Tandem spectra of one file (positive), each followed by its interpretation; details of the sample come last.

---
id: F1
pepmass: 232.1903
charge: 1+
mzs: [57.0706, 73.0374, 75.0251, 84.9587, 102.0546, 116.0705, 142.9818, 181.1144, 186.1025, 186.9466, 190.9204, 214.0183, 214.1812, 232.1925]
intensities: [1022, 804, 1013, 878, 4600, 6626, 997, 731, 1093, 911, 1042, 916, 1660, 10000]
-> Best ion formula, uncertain: C12H26NO3+. It comes off at 10.3 min.
Peak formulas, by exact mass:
- 57.0706: C4H9+
- 102.0546: C4H8NO2+
- 116.0705: C5H10NO2+
- 214.1812: C12H24NO2+ (H2O lost)
- 232.1925: C12H26NO3+ (precursor)

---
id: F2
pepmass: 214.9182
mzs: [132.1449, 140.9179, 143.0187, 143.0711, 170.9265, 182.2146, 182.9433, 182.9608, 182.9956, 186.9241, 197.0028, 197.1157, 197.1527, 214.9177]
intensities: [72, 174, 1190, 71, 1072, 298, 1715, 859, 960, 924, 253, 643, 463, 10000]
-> Likely inorganic or metal-containing ion. A better scan would help confirm this. It comes off at 10.4 min.

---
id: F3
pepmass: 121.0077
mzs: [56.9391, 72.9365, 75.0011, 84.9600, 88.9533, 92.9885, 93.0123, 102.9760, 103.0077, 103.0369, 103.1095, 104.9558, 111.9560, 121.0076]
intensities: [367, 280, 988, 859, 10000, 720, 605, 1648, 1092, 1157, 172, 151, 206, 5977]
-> Likely inorganic or metal-containing ion. It comes off at 10.4 min.

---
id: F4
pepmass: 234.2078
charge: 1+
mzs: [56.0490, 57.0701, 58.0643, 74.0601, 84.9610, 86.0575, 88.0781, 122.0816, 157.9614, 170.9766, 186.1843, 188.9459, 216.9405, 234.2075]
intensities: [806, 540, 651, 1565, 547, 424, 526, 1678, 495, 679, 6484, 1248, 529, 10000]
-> Ion C12H28NO3+, likely [M+H]+ of C12H27NO3; structure open. A better scan would help confirm this. It comes off at 10.4 min.
Peak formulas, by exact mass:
- 56.0490: C3H6N+
- 57.0701: C4H9+
- 58.0643: C3H8N+
- 74.0601: C3H8NO+
- 122.0816: C4H12NO3+
- 186.1843: C11H24NO+ (CH4O2 lost)
- 234.2075: C12H28NO3+ (precursor)

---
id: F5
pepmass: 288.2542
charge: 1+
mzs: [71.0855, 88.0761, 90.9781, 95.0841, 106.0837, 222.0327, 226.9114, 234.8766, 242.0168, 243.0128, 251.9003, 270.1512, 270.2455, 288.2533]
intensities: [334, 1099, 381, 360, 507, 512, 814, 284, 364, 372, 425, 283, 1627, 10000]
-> Ion C16H34NO3+, likely [M+H]+ of C16H33NO3; structure open. It comes off at 10.4 min.

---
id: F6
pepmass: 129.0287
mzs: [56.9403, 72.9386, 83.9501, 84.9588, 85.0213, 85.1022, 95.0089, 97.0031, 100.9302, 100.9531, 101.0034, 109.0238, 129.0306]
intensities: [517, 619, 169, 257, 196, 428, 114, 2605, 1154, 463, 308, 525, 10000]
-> Likely inorganic or metal-containing ion. A better scan would help confirm this. It comes off at 10.5 min.

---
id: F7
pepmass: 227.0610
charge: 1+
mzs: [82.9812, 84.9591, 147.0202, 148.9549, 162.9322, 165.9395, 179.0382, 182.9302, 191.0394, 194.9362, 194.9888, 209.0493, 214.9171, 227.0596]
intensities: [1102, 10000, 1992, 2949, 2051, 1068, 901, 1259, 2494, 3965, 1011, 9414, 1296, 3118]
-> Best ion formula, uncertain: C8H11N4O2S+. A better scan would help confirm this. Much of the strong signal is not assigned to this ion. It comes off at 10.5 min.

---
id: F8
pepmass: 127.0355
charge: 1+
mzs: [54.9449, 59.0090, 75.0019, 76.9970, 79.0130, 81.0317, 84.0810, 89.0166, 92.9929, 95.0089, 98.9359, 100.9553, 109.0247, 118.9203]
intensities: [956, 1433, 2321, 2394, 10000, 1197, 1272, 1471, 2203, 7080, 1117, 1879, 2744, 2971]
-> Reads as magnesium adduct ion (MgC3H7N2O2+). It comes off at 10.6 min.

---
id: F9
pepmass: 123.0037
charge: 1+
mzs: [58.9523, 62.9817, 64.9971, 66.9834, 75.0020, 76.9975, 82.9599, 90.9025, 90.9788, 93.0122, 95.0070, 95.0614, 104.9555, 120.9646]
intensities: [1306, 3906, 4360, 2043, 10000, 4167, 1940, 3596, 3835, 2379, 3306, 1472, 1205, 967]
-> Likely inorganic or metal-containing ion. A better scan would help confirm this. It comes off at 10.6 min.

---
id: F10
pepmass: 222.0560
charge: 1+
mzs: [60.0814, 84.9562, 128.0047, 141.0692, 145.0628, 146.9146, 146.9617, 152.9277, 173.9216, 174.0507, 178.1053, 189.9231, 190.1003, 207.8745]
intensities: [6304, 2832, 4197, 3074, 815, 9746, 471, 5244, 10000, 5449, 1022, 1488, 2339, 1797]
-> Ion formula C9H13NNaO2S+; adduct and structure open. Another ion of the same compound would help confirm this. Much of the strong signal is not assigned to this ion. It comes off at 10.6 min.

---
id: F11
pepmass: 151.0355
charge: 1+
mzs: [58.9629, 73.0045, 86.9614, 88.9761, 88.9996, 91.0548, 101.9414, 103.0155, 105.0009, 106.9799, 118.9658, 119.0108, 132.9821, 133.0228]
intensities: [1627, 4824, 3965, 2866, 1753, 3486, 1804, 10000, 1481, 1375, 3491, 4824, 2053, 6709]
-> No annotation. It comes off at 10.7 min.

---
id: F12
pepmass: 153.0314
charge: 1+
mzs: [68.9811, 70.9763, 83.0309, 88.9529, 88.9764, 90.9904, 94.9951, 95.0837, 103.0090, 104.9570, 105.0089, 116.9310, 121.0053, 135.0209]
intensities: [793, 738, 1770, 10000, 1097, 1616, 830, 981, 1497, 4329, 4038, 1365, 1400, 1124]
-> Best ion formula, uncertain: C4H10O4P+. Much of the strong signal is not assigned to this ion. It comes off at 10.7 min.

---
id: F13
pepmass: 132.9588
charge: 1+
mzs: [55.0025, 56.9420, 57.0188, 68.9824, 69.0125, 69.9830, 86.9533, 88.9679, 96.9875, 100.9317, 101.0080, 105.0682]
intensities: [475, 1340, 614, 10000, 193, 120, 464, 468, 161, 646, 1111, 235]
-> Likely inorganic or metal-containing ion. It comes off at 10.7 min.

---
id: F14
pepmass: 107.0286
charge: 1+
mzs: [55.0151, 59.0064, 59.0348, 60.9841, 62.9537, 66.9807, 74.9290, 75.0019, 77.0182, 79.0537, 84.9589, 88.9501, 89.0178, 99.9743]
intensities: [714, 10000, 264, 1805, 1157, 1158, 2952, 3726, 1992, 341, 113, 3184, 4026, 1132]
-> Losses from the precursor: H2O to 89.0178, CH2O to 77.0182, CH4O to 75.0019. It comes off at 10.7 min.

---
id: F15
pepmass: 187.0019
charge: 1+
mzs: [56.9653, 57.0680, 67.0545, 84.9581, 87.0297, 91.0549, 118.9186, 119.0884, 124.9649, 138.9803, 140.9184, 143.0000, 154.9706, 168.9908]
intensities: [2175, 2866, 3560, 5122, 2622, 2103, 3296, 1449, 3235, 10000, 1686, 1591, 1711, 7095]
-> Best ion formula, uncertain: C3H8O7P+. A better scan would help confirm this. Much of the strong signal is not assigned to this ion. It comes off at 10.8 min.

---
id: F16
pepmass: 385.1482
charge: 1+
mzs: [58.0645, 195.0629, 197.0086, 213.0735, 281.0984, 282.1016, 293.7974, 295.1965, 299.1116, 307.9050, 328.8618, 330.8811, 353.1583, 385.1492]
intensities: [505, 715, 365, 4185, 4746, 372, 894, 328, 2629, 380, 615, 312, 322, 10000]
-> Tentatively CC(O)CC(=O)OC(C)CC(=O)OC(C)CC(=O)OC(C)CC(=O)O (C16H26O9, [M+Na]+). Likely class: Carboxylic acids and derivatives. Another ion of the same compound would help confirm this. It comes off at 10.8 min.
Peak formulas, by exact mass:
- 195.0629: C8H12NaO4+
- 197.0086: C8H5O6+
- 213.0735: C8H14NaO5+
- 281.0984: C12H18NaO6+
- 385.1492: C16H26NaO9+ (precursor)

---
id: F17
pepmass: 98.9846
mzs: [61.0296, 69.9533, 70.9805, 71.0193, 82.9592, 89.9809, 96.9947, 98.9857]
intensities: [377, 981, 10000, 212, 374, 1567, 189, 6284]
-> Likely inorganic or metal-containing ion. It comes off at 10.8 min.

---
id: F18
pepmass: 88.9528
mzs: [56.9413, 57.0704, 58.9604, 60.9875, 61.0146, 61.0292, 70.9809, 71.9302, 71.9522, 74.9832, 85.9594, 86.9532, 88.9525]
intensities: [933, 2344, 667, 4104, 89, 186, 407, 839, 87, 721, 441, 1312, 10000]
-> Likely inorganic or metal-containing ion. It comes off at 10.8 min.

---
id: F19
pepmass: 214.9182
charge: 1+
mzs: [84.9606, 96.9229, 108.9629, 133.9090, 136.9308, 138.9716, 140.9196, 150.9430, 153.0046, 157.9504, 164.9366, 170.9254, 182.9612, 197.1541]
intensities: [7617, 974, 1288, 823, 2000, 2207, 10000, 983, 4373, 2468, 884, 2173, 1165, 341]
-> Likely inorganic or metal-containing ion. A better scan would help confirm this. It comes off at 10.9 min.

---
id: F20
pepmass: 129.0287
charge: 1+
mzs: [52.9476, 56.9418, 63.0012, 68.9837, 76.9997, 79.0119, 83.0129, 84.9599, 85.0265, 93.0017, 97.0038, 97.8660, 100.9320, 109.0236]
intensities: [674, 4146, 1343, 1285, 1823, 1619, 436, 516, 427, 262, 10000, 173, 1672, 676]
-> Likely inorganic or metal-containing ion. A better scan would help confirm this. It comes off at 11.0 min.

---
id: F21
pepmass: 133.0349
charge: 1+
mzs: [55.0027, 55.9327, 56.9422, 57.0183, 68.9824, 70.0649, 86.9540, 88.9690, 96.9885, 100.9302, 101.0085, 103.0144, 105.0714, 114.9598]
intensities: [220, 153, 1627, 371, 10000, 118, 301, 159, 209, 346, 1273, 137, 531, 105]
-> Reads as magnesium adduct ion (MgC3H9O4+). It comes off at 11.0 min.

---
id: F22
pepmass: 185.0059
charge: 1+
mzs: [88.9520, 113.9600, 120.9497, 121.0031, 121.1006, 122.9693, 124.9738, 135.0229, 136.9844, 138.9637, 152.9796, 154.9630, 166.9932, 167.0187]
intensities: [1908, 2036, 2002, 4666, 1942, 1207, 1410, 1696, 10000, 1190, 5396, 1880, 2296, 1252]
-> Best ion formula, uncertain: C5H6NaO6+. A better scan would help confirm this. Much of the strong signal is not assigned to this ion. It comes off at 11.1 min.

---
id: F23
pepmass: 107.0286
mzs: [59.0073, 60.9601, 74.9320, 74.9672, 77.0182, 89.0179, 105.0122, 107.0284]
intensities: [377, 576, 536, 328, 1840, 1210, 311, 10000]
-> Losses from the precursor: H2O to 89.0179, CH2O to 77.0182. It comes off at 11.2 min.

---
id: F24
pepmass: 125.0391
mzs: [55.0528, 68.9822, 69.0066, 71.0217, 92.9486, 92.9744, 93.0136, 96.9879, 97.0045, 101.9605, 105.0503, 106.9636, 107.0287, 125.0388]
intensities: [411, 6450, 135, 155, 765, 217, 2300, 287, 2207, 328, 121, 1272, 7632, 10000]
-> Reads as aluminium adduct ion (AlC2H10O4+). It comes off at 11.3 min.

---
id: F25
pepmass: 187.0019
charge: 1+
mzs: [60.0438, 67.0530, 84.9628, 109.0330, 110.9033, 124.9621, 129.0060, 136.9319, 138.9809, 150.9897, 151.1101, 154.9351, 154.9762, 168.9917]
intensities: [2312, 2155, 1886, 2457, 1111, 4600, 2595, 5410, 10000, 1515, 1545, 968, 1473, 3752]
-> Likely inorganic or metal-containing ion. It comes off at 11.3 min.

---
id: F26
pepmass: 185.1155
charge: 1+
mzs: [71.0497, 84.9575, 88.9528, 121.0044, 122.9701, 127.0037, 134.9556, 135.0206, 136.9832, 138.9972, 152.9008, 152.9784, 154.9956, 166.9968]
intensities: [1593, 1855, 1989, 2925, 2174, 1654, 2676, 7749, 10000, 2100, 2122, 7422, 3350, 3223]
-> Unknown. It comes off at 11.3 min.

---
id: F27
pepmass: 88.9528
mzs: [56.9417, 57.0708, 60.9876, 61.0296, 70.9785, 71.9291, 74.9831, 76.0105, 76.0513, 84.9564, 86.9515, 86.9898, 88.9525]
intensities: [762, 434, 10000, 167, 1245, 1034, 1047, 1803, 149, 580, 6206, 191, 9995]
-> Likely inorganic or metal-containing ion. It comes off at 11.3 min.

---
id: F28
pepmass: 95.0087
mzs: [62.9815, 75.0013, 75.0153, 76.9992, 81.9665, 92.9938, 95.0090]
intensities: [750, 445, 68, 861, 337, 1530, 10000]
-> Losses from the precursor: HF to 75.0013, CH4O to 62.9815. It comes off at 11.5 min.

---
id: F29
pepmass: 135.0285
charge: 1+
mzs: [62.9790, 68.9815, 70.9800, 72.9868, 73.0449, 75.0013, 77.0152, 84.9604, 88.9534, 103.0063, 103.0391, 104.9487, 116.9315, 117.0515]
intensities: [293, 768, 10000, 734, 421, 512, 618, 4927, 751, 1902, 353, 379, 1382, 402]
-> Likely inorganic or metal-containing ion. It comes off at 11.5 min.

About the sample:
Acquired on: 6545 Q-TOF LC/MS
Study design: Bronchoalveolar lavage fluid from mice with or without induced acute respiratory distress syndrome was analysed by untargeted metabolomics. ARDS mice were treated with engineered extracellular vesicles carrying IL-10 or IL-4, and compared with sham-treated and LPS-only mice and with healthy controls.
Run details: run type: blank
Project: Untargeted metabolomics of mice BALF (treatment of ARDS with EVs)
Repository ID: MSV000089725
